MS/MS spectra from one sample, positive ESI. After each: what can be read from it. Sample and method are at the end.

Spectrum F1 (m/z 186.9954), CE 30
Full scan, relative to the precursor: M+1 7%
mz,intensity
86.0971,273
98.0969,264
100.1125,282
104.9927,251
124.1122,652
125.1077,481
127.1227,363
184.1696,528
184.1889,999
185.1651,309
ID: Not annotated. RT 790 s.

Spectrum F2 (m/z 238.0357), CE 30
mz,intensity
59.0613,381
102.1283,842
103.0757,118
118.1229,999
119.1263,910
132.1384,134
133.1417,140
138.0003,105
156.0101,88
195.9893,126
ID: Low-mass fragments fit 59.0613 C2H7N2+. The spectrum may be mixed. RT 800 s.

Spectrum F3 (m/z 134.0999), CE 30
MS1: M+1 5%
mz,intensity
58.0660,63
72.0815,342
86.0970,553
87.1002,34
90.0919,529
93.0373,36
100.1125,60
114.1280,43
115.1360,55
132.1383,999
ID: Mass differences fit CH4S to 86.0970. Low-mass fragments fit 100.1125 C6H14N+, 86.0970 C5H12N+, 72.0815 C4H10N+, 58.0660 C3H8N+. Possible markers: 86.0970 (leucine or isoleucine immonium). RT 802 s.

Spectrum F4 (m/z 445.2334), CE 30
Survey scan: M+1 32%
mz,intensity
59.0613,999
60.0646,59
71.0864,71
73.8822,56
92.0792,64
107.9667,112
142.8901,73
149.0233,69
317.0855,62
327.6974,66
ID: Low-mass fragments fit 71.0864 C5H11+, 59.0613 C2H7N2+. Candidate ion formulas, none certain: C24H33N2O6+, score 0.43. RT 803 s.

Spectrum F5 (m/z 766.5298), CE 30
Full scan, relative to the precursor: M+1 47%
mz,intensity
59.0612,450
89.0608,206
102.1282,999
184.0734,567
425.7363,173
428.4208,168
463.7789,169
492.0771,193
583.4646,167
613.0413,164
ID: Low-mass fragments fit 102.1282 C6H16N+, 89.0608 C4H9O2+, 59.0612 C2H7N2+. Possible markers: 89.0608 (polyethylene glycol unit). RT 804 s.

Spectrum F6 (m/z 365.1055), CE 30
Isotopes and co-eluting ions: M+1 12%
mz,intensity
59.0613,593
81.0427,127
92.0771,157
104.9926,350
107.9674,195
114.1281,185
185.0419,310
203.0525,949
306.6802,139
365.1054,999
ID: Mass differences fit C6H10O5 to 203.0525, C6H12O6 to 185.0419. Low-mass fragments fit 114.1281 C7H16N+, 59.0613 C2H7N2+. Candidate ion formulas, none certain: C15H23N2NaO3PS+, score 0.16. RT 805 s.

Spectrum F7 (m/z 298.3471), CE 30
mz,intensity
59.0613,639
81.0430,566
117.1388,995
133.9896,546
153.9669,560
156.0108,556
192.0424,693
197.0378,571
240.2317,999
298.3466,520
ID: Low-mass fragments fit 59.0613 C2H7N2+. The spectrum may be mixed. RT 807 s.

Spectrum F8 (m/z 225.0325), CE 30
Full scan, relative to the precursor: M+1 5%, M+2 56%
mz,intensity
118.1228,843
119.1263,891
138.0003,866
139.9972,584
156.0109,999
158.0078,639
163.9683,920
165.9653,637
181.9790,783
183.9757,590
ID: Unknown. RT 808 s.

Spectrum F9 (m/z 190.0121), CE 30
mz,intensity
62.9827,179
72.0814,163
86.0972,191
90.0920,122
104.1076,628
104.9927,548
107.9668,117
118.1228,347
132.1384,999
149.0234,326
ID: No confident match or formula. RT 810 s.

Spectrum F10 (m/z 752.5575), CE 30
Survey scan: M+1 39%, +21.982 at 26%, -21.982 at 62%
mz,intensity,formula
57.0709,486,C4H9+
67.0551,999,C5H7+
81.0707,544,C6H9+
91.0548,757,C7H7+
92.0788,698,
93.0703,581,C7H9+
95.0861,646,C7H11+
120.9666,507,
361.2751,717,C23H37O3+
392.2923,631,
ID: Tentative composition C41H80NNaO7P+. RT 812 s.

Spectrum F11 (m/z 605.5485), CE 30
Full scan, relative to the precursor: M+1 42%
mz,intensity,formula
57.0708,650,C4H9+
57.9004,379,
67.0551,425,C5H7+
71.0863,467,C5H11+
81.0707,600,C6H9+
83.0864,852,C6H11+
92.0755,999,
95.0859,713,C7H11+
97.1018,780,C7H13+
128.9534,831,
ID: Tentative composition C39H73O4+. RT 813 s.

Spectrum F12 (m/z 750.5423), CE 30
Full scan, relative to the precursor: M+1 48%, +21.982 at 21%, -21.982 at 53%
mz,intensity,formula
71.0862,500,C5H11+
79.0550,463,C6H7+
81.0703,603,C6H9+
92.0780,999,
95.0861,563,C7H11+
128.9536,646,
184.0730,595,C9H12O4+•
343.7433,488,
473.9694,444,
607.8497,472,
ID: Tentative composition C43H77NO7P+. RT 813 s.

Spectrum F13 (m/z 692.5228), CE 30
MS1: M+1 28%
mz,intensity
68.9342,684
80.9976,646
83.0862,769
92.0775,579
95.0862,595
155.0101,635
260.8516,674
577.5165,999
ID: Tentative composition C37H75NO8P+. RT 813 s.

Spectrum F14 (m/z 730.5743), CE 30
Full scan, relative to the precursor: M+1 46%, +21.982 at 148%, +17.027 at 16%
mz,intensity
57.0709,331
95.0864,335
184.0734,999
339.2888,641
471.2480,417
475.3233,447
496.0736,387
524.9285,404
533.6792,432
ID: The ion is C41H81NO7P+. RT 814 s.

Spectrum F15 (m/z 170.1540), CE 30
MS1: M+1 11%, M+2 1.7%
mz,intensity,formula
71.0863,284,C5H11+
72.0816,310,C4H10N+
83.0862,182,C6H11+
86.0971,399,C5H12N+
100.1126,292,C6H14N+
111.0921,384,
123.1170,626,C9H15+
128.9536,193,
141.1273,646,C9H17O+
170.1539,999,C10H20NO+ precursor
ID: Likely formula C10H19NO ([M+H]+, ion C10H20NO+). RT 815 s.

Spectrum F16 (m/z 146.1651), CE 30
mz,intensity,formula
58.0660,230,C3H8N+
72.0816,999,C4H10N+ (piece *CCCCN)
86.0971,367,C5H12N+
88.1127,114,C5H14N+
100.1126,139,C6H14N+
102.1281,167,C6H16N+
104.1074,447,
112.1124,282,
129.1388,183,C7H17N2+
146.1653,182,C7H20N3+ precursor
ID: [M+H]+ of C7H19N3, probably spermidine, NCCCCNCCCN. The spectrum may be mixed. RT 815 s.
Structure candidates for C7H19N3 [M+H]+, most likely first: spermidine, NCCCCNCCCN, p=88%; something else, p=12%

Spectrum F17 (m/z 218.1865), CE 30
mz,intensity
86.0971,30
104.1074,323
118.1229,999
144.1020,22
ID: Candidate ion formulas, none certain: C10H24N3O2+, score 0.84. The first would be C10H23N3O2 as [M+H]+. Assuming C10H24N3O2+: fragments: 118.1229 C6H16NO+, 104.1074 C5H14NO+. The spectrum may be mixed. RT 817 s.

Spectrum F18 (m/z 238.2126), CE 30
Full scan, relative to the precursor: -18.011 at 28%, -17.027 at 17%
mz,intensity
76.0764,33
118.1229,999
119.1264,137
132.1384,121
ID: Low-mass fragments fit 132.1384 C7H18NO+, 118.1229 C6H16NO+. RT 817 s.

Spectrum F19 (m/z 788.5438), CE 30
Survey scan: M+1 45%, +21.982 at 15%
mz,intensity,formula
57.0708,264,C4H9+
69.0707,211,C5H9+
71.0863,277,C5H11+
81.0706,332,C6H9+
83.0862,273,C6H11+
95.0861,399,C7H11+
97.1018,254,C7H13+
109.1017,231,C8H13+
603.5343,256,C39H71O4+
605.5499,999,C39H73O4+
ID: Probably PS 36:2, C42H78NO10P, as [M+H]+. RT 817 s.

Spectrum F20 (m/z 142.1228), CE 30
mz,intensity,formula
56.0504,181,C3H6N+
57.0708,67,C4H9+
58.0660,999,C3H8N+
60.0817,152,C3H10N+
70.0659,92,C4H8N+
72.0815,348,C4H10N+
84.0814,259,C5H10N+
86.0971,70,C5H12N+
102.1282,881,
142.1231,155,C8H16NO+ precursor
ID: Likely formula C8H15NO ([M+H]+, ion C8H16NO+). The spectrum may be mixed. RT 819 s.

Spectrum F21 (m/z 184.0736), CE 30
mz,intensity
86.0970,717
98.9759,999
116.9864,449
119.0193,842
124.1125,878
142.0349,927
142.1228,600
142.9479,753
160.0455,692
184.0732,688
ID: Tentative composition C5H15NO4P+. The call may need more than this one scan. Some main peaks are unassigned, so the spectrum may be mixed. The spectrum may be mixed. RT 877 s.

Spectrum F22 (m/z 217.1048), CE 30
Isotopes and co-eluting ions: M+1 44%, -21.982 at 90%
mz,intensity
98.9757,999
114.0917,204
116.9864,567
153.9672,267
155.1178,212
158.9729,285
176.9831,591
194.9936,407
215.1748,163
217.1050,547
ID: Low-mass fragments fit 114.0917 C6H12NO+. RT 887 s.

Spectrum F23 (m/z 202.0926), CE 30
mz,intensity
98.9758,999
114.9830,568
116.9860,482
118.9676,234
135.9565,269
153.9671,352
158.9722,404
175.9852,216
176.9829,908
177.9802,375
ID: Unknown. The spectrum may be mixed. RT 893 s.

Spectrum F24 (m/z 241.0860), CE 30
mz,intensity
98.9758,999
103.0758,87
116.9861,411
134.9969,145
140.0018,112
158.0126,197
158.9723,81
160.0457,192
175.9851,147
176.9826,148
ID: Low-mass fragments fit 103.0758 C5H11O2+. The spectrum may be mixed. RT 901 s.

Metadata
Organism: Homo sapiens
Mass spectrometer: Thermo Q Exactive Orbitrap
Study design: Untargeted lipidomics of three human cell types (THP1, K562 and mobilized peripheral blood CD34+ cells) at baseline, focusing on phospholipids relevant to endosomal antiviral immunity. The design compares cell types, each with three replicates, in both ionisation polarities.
This injection: genotype: IFITM3 overexpression; strain: THP1; material: cultured cells; chromatography: Reversed phase; ACQUITY UPLC HSS T3 (150 x 2.1mm,1.8um); group: THP1 Oe-IFITM3
Study: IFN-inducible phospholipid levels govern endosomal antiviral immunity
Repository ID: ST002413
